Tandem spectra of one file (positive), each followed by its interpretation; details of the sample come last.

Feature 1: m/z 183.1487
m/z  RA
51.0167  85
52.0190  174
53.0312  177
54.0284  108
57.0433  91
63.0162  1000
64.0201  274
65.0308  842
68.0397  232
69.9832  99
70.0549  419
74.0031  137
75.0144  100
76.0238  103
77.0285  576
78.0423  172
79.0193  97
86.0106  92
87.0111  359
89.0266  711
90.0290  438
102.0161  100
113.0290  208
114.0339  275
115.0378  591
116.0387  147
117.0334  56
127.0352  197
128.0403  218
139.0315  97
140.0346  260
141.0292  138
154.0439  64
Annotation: Best ion formula, uncertain: C10H19N2O+. A better scan would help confirm this. Some main peaks are unassigned, so the spectrum may be mixed. Retention 1.1 min.

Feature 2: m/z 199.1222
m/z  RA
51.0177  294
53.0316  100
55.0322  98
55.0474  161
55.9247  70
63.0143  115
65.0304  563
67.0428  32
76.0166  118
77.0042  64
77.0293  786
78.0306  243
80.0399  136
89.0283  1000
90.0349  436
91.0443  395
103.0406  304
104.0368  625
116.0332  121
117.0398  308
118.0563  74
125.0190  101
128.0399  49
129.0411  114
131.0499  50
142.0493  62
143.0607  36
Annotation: Ion formula C13H15N2+; adduct and structure open. A better scan would help confirm this. Some main peaks are unassigned, so the spectrum may be mixed. Retention 1.2 min.

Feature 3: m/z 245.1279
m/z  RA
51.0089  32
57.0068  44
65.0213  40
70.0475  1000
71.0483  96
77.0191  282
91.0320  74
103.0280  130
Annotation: Best ion formula, uncertain: C14H17N2O2+. A better scan would help confirm this. Some main peaks are unassigned, so the spectrum may be mixed. Retention 1.2 min.

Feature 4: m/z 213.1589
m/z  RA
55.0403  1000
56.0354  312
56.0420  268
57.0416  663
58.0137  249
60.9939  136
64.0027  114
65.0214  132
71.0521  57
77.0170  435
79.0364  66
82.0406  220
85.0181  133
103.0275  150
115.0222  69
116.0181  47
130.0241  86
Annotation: Best ion formula, uncertain: C11H21N2O2+. A better scan would help confirm this. Some main peaks are unassigned, so the spectrum may be mixed. Retention 1.3 min.

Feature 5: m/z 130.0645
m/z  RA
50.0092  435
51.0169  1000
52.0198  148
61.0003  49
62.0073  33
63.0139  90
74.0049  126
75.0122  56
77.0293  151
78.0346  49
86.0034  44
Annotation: Best ion formula, uncertain: C9H8N+. Some main peaks are unassigned, so the spectrum may be mixed. Retention 1.4 min.

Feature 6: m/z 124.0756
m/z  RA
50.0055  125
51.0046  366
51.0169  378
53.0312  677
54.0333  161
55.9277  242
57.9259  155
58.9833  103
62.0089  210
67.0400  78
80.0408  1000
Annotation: Ion formula C7H10NO+; adduct and structure open. A better scan would help confirm this. Some main peaks are unassigned, so the spectrum may be mixed. Retention 1.4 min.

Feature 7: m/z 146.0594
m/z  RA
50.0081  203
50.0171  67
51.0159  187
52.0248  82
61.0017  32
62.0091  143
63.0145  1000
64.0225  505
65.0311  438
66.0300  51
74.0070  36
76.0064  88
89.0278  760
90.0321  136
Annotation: Ion formula C9H8NO+; adduct and structure open. A better scan would help confirm this. Some main peaks are unassigned, so the spectrum may be mixed. Retention 1.4 min.

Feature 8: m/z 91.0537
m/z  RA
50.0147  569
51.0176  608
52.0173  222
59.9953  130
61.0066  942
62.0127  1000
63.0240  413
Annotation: Best ion formula, uncertain: C7H7+. A better scan would help confirm this. Some main peaks are unassigned, so the spectrum may be mixed. Retention 1.4 min.

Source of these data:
Sample origin: Antarctic bacteria
MS platform: Agilent QTOF
Preparation in this study: In situ ethyl acetate extraction of 7-day cultures at 15 °C, dried, resuspended in methanol; 1 µL on Zorbax C8 RRHD column, water/acetonitrile gradient, Agilent QTOF MS/MS at 20 eV.
Run details: medium: M2; treatment: lipopolysaccharide (LPS)
Study: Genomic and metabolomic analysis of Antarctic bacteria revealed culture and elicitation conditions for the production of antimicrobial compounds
